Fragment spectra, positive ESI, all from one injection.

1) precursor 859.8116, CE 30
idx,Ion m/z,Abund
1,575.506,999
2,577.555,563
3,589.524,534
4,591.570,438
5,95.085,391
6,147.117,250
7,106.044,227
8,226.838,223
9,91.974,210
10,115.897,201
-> Ion formula C56H107O5+; adduct and structure open. A better scan would help confirm this. RT = 21.6 min

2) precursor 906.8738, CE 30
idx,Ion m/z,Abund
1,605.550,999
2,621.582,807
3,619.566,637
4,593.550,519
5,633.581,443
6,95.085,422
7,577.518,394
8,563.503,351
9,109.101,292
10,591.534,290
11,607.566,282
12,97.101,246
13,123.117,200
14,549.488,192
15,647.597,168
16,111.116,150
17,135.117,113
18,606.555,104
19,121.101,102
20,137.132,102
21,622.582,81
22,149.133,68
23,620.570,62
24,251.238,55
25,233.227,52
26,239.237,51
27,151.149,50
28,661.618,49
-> Tentative composition C58H114NO5+. The spectrum may be mixed. RT = 21.6 min

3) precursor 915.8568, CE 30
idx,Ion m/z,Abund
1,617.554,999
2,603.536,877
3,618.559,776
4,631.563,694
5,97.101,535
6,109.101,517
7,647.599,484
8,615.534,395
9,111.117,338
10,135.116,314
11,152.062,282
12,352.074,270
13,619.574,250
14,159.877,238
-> Tentative composition C59H112NO5+. The selected precursor is its M+1 isotope peak. RT = 21.6 min

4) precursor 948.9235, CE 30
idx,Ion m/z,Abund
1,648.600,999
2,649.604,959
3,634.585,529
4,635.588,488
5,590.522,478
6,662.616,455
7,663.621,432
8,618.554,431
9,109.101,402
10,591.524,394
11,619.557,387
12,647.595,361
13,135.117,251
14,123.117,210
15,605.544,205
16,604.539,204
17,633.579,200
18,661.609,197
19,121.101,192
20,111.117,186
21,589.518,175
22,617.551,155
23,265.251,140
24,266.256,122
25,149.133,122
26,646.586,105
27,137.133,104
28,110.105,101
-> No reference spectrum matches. No formula scored well. By mass alone: 135.117 C10H15+, 123.117 C9H15+, 121.101 C9H13+, 111.117 C8H15+, 109.101 C8H13+. The spectrum may be mixed. RT = 21.6 min

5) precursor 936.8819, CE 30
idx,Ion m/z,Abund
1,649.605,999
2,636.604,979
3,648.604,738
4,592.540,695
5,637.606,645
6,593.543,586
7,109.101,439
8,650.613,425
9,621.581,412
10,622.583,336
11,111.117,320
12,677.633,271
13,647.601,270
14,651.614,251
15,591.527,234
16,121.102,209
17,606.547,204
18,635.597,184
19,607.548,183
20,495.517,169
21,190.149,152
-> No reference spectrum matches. No formula scored well. By mass alone: 111.117 C8H15+, 109.101 C8H13+. RT = 21.6 min

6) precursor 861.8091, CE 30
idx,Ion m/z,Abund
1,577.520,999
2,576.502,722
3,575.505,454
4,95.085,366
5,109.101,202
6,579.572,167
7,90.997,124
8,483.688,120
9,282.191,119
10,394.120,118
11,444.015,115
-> Tentative composition C55H106NO5+. The selected precursor is its M+1 isotope peak. The spectrum may be mixed. RT = 21.6 min

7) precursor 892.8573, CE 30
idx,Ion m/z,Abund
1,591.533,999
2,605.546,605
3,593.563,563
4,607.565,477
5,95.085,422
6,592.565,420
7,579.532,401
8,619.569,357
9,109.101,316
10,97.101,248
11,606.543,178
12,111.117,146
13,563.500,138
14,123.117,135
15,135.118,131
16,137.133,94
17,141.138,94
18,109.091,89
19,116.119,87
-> Tentative composition C57H112NO5+. The selected precursor is its M+2 isotope peak. The spectrum may be mixed. RT = 21.6 min

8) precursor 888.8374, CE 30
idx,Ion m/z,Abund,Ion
1,603.535,999,C39H71O4+
2,589.519,549,C38H69O4+
3,95.085,178,C7H11+
4,109.101,123,C8H13+
5,604.537,110,
6,121.101,109,C9H13+
7,135.117,108,C10H15+
8,575.505,105,
9,97.101,98,C7H13+
10,617.548,92,C40H73O4+
11,268.300,73,C18H38N+
12,123.117,70,C9H15+
13,265.254,68,
14,590.521,67,
15,149.133,58,C11H17+
16,282.315,46,C19H40N+
17,111.117,42,C8H15+
18,353.268,41,C21H37O4+
19,151.148,37,
20,233.227,36,
21,137.132,35,
22,107.085,35,
23,251.237,34,
24,279.270,33,
25,254.283,29,
26,603.660,28,
27,93.070,26,
28,247.242,23,
-> Tentative composition C57H110NO5+. RT = 21.6 min

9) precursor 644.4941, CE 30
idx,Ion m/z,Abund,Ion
1,89.060,999,C4H9O2+
2,133.085,938,C6H13O3+
3,177.112,263,C8H17O4+
4,88.112,190,
5,527.334,166,
6,450.442,164,
7,641.129,140,
8,216.143,131,
-> [M+NH4]+ of C32H66O11; a weak lead is CCCCCCCCCCCCOCCOCCOCCOCCOCCOCCOCCOCCOCCOCCO or something close to it. Likely class: Organooxygen compounds. RT = 21.6 min.
Structure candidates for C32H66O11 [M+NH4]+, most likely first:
  CCCCCCCCCCCCOCCOCCOCCOCCOCCOCCOCCOCCOCCOCCO: 56%
  CCCCCCCCCCCCC(O)COCCOCCOCCOCCOCCOCCOCCOCCOCCO: 4%
  none of these: 40%

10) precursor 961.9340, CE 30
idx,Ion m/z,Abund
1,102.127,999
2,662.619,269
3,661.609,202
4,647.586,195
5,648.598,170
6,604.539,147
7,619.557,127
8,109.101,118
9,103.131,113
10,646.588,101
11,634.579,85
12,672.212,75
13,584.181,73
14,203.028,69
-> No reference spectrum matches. No formula scored well. By mass alone: 109.101 C8H13+, 102.127 C6H16N+. The spectrum may be mixed. RT = 21.6 min

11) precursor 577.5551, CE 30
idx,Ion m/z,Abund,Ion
1,71.085,999,C5H11+
2,85.101,841,C6H13+
3,88.112,325,
4,149.103,308,
5,261.054,308,
6,408.189,306,
7,113.133,305,C8H17+
8,510.125,296,
9,148.991,280,
10,352.701,279,
-> Tentative composition C38H73O3+. A better scan would help confirm this. RT = 21.6 min.
Structure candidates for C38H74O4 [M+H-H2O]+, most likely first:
  Glycol distearate, CCCCCCCCCCCCCCCCCC(=O)OCCOC(=O)CCCCCCCCCCCCCCCCC: 20%
  none of these: 80%

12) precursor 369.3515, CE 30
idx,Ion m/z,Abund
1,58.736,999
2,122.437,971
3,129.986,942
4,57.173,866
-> Ion formula C27H45+; adduct and structure open. A better scan would help confirm this. Much of the strong signal is not assigned to this ion. RT = 21.6 min

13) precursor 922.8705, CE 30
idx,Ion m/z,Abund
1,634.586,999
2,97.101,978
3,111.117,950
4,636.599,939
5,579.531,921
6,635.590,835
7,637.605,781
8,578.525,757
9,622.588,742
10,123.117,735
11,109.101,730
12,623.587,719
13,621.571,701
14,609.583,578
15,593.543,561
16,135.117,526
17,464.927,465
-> Tentative composition C58H114NO6+. The selected precursor is its M+2 isotope peak. RT = 21.6 min

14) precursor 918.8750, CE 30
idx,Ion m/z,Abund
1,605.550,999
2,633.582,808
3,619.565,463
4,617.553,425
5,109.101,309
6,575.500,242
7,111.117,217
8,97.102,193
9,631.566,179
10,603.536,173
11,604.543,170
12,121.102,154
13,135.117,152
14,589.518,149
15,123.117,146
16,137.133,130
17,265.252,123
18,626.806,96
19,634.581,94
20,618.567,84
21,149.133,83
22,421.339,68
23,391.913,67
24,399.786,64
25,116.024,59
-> Tentative composition C59H114NO5+. The spectrum may be mixed. RT = 21.6 min

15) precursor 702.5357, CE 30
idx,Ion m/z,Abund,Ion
1,133.086,999,C6H13O3+
2,89.059,954,C4H9O2+
3,177.112,407,C8H17O4+
4,636.221,178,
5,452.851,157,
6,499.333,150,
7,543.002,148,
8,168.048,141,
9,693.476,135,
-> C35H76NO12+; most likely C35H72O12 as [M+NH4]+. No structure assigned. Likely class: Organooxygen compounds. RT = 21.6 min.
Structure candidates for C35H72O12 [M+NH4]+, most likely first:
  CCCCCCCCCCCCCOCCOCCOCCOCCOCCOCCOCCOCCOCCOCCOCCO: 49%
  CC(C)CCCCCCCCCCOCCOCCOCCOCCOCCOCCOCCOCCOCCOCCOCCO: 3%
  none of these: 48%

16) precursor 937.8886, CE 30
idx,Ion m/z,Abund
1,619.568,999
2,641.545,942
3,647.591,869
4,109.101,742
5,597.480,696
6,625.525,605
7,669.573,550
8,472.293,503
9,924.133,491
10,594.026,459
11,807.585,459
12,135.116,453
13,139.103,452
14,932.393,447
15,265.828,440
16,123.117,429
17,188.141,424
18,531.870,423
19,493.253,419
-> Ion formula C58H117N2O6+; adduct and structure open. This ion alone may not settle the call. The spectrum may be mixed. RT = 21.6 min

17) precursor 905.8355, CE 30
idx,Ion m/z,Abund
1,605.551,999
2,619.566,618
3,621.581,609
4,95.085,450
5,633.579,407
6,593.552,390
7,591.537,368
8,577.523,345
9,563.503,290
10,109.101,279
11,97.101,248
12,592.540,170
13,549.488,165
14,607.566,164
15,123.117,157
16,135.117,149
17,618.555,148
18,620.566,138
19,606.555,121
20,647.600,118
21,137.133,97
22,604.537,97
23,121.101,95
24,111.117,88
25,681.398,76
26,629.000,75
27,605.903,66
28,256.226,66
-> Ion formula C57H110NO6+; adduct and structure open. Likely class: Glycerolipids. The selected precursor is its M+1 isotope peak. The spectrum may be mixed. RT = 21.6 min

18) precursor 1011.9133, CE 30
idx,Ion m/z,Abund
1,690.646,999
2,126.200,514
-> Tentative composition C65H120NO6+. The selected precursor is its M+1 isotope peak. RT = 21.6 min

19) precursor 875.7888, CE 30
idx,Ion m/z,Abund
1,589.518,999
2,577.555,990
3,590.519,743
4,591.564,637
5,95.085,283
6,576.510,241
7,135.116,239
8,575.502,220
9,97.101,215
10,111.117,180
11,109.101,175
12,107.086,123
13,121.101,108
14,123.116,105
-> Tentative composition C55H104NO6+. The spectrum may be mixed. RT = 21.6 min

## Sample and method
Organism: Caenorhabditis elegans
Acquired on: Thermo Orbitrap ID-X Tribrid
Study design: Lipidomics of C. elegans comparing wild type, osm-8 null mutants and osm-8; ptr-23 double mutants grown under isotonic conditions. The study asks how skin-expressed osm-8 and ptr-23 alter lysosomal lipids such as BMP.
Time: day 1 adult
Genotype: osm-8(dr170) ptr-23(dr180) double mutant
Material: whole worms (day 1 adults)
Method: positive mode lipidomics, C18
Medium: NGM plates with OP50, 51 mM NaCl
Title: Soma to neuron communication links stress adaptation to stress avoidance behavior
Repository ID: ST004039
